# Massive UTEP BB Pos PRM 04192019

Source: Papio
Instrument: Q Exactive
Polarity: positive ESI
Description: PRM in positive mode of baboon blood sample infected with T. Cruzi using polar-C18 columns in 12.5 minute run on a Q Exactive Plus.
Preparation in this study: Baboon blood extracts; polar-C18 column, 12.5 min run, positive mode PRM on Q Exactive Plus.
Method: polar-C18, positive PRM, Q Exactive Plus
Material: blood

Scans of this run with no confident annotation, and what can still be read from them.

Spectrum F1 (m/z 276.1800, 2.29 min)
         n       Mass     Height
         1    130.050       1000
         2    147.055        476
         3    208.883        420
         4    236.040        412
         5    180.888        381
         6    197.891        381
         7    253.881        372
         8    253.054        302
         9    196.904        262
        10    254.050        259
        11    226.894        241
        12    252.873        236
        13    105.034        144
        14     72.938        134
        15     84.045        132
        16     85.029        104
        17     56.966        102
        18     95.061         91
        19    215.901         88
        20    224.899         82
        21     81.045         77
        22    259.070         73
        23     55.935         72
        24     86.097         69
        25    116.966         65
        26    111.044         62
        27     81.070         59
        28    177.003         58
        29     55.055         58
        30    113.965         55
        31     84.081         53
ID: Likely inorganic or metal-containing ion. This scan alone may not settle the call.

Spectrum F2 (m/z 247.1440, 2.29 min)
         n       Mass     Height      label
         1     85.029       1000  C4H5O2+
         2     86.032        466
         3    124.087        384
         4    188.071        203 C11H10NO2+
         5     60.081        202  C3H10N+
         6    146.060        155  C9H8NO+
         7    224.899        114
         8    121.102        111   C9H13+
         9     79.055        110    C6H7+
        10     93.070        109    C7H9+
        11    107.086        102   C8H11+
        12    196.904        100
        13    188.099         95
        14     95.086         62   C7H11+
        15     57.071         62    C4H9+
        16    105.034         60   C7H5O+
        17     67.055         58    C5H7+
        18    135.117         57  C10H15+
        19    118.066         50   C8H8N+
        20     91.055         49    C7H7+
        21     81.070         42    C6H9+
ID: Best ion formula, uncertain: C14H19N2O2+.

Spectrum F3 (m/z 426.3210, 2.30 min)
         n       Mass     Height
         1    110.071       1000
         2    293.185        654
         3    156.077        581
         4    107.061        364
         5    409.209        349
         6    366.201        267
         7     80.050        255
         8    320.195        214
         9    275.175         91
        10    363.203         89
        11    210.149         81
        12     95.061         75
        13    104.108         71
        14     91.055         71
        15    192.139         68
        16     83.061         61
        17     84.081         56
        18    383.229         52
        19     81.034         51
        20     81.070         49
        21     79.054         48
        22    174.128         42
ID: Best ion formula, uncertain: C24H44NO5+.

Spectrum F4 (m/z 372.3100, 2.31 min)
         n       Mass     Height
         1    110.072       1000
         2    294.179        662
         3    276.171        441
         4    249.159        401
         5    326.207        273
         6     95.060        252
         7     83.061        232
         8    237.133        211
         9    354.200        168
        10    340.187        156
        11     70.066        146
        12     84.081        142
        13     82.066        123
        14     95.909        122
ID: Best ion formula, uncertain: C21H42NO4+. The call may need more than this one scan.

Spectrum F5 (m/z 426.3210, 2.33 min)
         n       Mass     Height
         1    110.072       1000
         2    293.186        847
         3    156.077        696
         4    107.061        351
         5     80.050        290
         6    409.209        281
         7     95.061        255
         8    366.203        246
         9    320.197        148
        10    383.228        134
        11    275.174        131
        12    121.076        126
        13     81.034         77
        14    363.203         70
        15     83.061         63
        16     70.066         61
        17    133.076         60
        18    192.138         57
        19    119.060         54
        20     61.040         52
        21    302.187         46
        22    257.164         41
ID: Best ion formula, uncertain: C24H44NO5+.

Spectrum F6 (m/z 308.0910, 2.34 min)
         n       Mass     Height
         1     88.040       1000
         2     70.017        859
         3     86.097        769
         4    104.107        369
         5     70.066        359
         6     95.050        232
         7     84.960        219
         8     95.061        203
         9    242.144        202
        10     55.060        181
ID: Candidate ion formulas, none certain: C13H15ClN5O2+ (score 0.30, explains 79%); C10H18N3O6S+ (score 0.10, explains 79%). Small ions: 104.107 C5H14NO+, 95.061 C5H7N2+, 88.040 C3H6NO2+, 86.097 C5H12N+, 70.066 C4H8N+.

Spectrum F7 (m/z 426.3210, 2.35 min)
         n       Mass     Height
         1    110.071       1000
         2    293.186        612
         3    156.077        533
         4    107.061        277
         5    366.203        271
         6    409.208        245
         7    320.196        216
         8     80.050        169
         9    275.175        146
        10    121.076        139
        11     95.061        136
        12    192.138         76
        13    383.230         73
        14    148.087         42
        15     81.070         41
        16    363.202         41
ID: [M+NH4]+ of C24H40O5; best candidate, uncertain: cholic acid, CC(CCC(=O)O)C1CCC2C3C(O)CC4CC(O)CCC4(C)C3CC(O)C12C.

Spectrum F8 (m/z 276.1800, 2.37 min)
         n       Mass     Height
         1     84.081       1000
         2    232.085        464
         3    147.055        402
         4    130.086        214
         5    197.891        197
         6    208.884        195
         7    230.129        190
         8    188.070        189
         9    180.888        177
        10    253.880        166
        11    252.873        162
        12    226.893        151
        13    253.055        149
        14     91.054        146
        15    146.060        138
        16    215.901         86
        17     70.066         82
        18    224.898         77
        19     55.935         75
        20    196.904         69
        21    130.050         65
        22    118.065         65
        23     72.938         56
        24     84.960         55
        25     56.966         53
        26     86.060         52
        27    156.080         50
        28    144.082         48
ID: Likely inorganic or metal-containing ion. This scan alone may not settle the call.
